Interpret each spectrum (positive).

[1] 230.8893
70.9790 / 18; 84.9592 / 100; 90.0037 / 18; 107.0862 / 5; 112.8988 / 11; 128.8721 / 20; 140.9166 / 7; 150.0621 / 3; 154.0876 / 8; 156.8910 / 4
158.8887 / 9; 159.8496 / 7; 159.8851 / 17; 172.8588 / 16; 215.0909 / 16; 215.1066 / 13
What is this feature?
Likely inorganic or metal-containing ion. It comes off at 3.9 min.

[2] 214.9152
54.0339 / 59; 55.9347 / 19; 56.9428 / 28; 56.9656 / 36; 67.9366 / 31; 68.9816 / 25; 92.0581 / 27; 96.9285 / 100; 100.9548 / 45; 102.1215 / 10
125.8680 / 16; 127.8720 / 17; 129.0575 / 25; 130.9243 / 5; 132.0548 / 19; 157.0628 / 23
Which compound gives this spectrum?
Likely inorganic or metal-containing ion. It comes off at 3.9 min.

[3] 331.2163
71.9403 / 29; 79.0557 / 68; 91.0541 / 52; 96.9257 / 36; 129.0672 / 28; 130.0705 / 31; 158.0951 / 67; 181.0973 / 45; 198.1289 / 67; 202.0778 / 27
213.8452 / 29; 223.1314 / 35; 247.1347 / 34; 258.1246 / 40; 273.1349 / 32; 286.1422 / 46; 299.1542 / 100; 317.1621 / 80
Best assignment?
Ion formula probably C23H27N2+. A better scan would help confirm this. Some main peaks are unassigned, so the spectrum may be mixed. It comes off at 3.8 min.

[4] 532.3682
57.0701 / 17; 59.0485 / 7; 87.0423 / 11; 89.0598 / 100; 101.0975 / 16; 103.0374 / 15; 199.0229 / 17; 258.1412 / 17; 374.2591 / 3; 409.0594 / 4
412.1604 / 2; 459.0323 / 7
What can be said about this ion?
[M+NH4]+ of C24H50O11; best candidate, uncertain: CCCCOCCOCCOCCOCCOCCOCCOCCOCCOCCOCCO. A better scan would help confirm this. It comes off at 3.8 min.
Assigned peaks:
  57.0701 C4H9+
  59.0485 C3H7O+
  89.0598 C4H9O2+
Structure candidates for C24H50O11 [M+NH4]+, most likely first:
  CCCCOCCOCCOCCOCCOCCOCCOCCOCCOCCOCCO: 0.59
  other: 0.41

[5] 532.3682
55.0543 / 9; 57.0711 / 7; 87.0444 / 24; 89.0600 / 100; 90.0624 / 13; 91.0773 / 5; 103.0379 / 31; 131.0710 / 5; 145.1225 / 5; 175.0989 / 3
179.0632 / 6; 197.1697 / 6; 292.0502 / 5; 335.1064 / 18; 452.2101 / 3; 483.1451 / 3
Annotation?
[M+NH4]+ of C24H50O11; best candidate, uncertain: CCCCOCCOCCOCCOCCOCCOCCOCCOCCOCCOCCO. A better scan would help confirm this. It comes off at 3.8 min.
Assigned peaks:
  55.0543 C4H7+
  87.0444 C4H7O2+
  89.0600 C4H9O2+
  131.0710 C6H11O3+
  145.1225 C8H17O2+
Structure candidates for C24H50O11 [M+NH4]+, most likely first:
  CCCCOCCOCCOCCOCCOCCOCCOCCOCCOCCOCCO: 0.59
  other: 0.41

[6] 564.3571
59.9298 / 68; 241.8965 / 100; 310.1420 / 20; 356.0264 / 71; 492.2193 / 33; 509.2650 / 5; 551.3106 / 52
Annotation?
Ion formula probably C24H54NO13+. A better scan would help confirm this. Some main peaks are unassigned, so the spectrum may be mixed. It comes off at 3.8 min.

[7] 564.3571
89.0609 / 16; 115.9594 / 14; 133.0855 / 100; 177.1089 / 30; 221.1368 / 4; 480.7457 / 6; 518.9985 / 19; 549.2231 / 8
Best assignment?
[M+NH4]+ of C24H50O13; best candidate, uncertain: dodecaethylene glycol, OCCOCCOCCOCCOCCOCCOCCOCCOCCOCCOCCOCCO. A better scan would help confirm this. It comes off at 3.8 min.
Assigned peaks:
  89.0609 C4H9O2+
  133.0855 C6H13O3+
Structure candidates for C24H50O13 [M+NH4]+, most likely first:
  dodecaethylene glycol, OCCOCCOCCOCCOCCOCCOCCOCCOCCOCCOCCOCCO: 0.53
  other: 0.47

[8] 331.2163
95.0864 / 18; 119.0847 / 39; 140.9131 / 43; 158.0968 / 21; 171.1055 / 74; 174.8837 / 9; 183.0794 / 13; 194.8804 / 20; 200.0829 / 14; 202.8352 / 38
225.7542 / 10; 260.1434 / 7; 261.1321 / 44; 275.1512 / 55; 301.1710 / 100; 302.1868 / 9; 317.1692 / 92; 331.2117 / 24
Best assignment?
C23H27N2+; most likely C23H26N2 as [M+H]+. No structure assigned. Some main peaks are unassigned, so the spectrum may be mixed. It comes off at 3.8 min.

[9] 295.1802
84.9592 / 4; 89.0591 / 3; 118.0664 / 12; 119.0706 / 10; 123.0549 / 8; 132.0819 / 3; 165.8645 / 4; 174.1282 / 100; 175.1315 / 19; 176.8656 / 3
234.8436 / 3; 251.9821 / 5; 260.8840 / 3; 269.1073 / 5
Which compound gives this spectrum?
C19H23N2O+; most likely C19H22N2O as [M+H]+. No structure assigned. A better scan would help confirm this. It comes off at 3.8 min.
Assigned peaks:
  123.0549 C6H7N2O+
  174.1282 C12H16N+

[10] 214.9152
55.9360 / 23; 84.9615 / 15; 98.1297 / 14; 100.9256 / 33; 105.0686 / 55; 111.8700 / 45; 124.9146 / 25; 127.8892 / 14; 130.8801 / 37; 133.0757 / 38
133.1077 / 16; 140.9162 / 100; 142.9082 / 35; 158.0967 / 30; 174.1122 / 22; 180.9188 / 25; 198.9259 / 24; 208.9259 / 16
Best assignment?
Likely inorganic or metal-containing ion. It comes off at 3.9 min.

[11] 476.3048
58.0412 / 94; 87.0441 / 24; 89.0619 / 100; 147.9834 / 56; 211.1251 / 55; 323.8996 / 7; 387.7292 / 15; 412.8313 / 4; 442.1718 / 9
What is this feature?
Ion formula probably C20H46NO11+. Some main peaks are unassigned, so the spectrum may be mixed. It comes off at 3.8 min.

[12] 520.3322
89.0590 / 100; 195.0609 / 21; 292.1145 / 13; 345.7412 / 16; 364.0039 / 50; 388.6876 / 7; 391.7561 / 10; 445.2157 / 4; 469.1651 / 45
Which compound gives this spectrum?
The ion is C22H50NO12+. A better scan would help confirm this. Some main peaks are unassigned, so the spectrum may be mixed. It comes off at 3.9 min.

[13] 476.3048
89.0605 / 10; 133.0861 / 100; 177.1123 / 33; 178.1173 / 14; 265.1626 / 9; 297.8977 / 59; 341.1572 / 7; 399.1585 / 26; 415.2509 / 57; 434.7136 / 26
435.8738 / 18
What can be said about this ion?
[M+NH4]+ of C20H42O11, probably decaethylene glycol, OCCOCCOCCOCCOCCOCCOCCOCCOCCOCCO. It comes off at 3.8 min.

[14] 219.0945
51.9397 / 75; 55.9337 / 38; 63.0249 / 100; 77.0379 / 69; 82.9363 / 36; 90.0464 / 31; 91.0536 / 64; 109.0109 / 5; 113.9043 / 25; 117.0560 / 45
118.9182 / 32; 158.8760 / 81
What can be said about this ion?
Ion formula probably C12H15N2S+. A better scan would help confirm this. It comes off at 3.9 min.

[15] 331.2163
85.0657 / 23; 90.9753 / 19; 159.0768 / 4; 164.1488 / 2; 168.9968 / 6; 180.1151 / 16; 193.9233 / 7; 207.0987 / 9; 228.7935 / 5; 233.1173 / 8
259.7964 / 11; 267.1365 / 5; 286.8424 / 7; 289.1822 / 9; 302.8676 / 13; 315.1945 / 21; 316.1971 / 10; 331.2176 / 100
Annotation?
Ion formula probably C23H27N2+. A better scan would help confirm this. Some main peaks are unassigned, so the spectrum may be mixed. It comes off at 3.8 min.

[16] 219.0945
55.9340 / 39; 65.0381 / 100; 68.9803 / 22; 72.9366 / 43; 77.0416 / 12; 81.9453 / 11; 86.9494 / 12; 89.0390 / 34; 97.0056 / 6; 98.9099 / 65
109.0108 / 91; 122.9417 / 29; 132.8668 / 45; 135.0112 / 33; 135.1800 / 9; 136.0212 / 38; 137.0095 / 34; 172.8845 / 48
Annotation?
Ion formula probably C12H15N2S+. A better scan would help confirm this. Some main peaks are unassigned, so the spectrum may be mixed. It comes off at 3.8 min.

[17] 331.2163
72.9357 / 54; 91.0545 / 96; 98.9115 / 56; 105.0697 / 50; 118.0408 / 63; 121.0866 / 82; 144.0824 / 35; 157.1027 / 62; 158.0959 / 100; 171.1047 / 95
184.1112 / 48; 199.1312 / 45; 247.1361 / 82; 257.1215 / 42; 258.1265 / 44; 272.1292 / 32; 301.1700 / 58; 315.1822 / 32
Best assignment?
Ion formula probably C23H27N2+. It comes off at 3.8 min.

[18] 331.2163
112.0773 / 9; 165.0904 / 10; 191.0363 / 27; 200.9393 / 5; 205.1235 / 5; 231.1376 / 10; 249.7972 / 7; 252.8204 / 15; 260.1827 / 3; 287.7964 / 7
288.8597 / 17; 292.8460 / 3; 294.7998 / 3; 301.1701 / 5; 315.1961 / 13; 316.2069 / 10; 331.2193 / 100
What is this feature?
Ion formula probably C23H27N2+. A better scan would help confirm this. It comes off at 3.8 min.

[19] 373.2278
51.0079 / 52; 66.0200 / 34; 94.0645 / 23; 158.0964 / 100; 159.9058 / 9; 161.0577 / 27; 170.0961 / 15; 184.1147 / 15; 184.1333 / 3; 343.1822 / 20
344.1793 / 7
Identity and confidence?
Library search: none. No confident formula. Low-mass fragments fit 170.0961 C12H12N+, 158.0964 C11H12N+. It comes off at 3.9 min.

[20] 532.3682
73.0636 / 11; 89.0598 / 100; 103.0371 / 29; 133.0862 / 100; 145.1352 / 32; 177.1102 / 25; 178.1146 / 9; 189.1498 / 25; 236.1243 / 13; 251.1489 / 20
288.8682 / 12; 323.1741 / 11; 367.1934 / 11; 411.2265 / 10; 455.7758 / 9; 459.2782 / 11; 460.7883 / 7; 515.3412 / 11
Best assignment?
Ion formula probably C24H54NO11+. It comes off at 3.8 min.
Assigned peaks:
  89.0598 C4H9O2+
  133.0862 C6H13O3+
  189.1498 C10H21O3+
  251.1489 C11H23O6+
Structure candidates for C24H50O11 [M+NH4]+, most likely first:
  CCCCOCCOCCOCCOCCOCCOCCOCCOCCOCCOCCO: 0.07
  OCCOCCOCCOCCOCCCCOCCCCOCCOCCOCCOCCO: 0.04
  other: 0.89

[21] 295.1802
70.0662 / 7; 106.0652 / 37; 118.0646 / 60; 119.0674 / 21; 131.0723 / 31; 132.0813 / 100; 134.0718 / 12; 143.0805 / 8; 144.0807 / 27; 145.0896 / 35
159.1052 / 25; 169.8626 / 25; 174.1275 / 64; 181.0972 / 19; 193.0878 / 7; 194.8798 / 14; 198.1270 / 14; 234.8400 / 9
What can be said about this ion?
C19H23N2O+; most likely C19H22N2O as [M+H]+. No structure assigned. It comes off at 3.8 min.
Assigned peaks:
  70.0662 C4H8N+
  106.0652 C7H8N+
  118.0646 C8H8N+
  131.0723 C9H9N+•
  132.0813 C9H10N+
  144.0807 C10H10N+
  145.0896 C10H11N+•
  159.1052 C11H13N+•
  174.1275 C12H16N+

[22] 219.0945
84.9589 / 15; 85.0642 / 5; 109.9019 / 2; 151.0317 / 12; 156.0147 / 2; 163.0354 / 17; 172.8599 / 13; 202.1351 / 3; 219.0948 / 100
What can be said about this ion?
Ion formula probably C12H15N2S+. A better scan would help confirm this. It comes off at 3.8 min.

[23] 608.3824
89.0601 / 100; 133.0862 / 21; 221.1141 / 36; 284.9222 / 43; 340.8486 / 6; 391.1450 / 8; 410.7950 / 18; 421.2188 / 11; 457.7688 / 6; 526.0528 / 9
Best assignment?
[M+NH4]+ of C26H54O14, probably HO-PEG13-OH, OCCOCCOCCOCCOCCOCCOCCOCCOCCOCCOCCOCCOCCO. It comes off at 3.9 min.
Assigned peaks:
  89.0601 C4H9O2+ (*CCOCCO)
  133.0862 C6H13O3+ (*CCOCCOCCO)
Structure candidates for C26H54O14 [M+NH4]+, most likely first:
  HO-PEG13-OH, OCCOCCOCCOCCOCCOCCOCCOCCOCCOCCOCCOCCOCCO: 0.83
  other: 0.17

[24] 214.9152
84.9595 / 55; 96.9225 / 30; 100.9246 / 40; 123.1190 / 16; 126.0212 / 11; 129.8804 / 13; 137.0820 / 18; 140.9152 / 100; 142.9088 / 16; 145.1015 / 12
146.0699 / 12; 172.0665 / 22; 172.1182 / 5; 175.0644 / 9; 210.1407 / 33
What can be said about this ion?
Likely inorganic or metal-containing ion. A better scan would help confirm this. It comes off at 3.8 min.

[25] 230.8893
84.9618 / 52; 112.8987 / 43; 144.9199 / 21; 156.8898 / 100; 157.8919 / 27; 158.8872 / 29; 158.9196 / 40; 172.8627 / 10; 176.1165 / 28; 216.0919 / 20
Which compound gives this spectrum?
Likely inorganic or metal-containing ion. A better scan would help confirm this. It comes off at 3.8 min.

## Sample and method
Organism: Tolypocladium inflatum
MS platform: 6545 Q-TOF LC/MS
Preparation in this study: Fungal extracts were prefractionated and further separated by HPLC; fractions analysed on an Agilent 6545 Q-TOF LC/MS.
Study design: Prefractions and HPLC fractions from four Tolypocladium fungal species were analysed by LC-MS and molecular networking to find peptaibols and related peptides such as tolypocladamide. The runs include methanol blanks and successive fractionation steps of T. inflatum.
Project: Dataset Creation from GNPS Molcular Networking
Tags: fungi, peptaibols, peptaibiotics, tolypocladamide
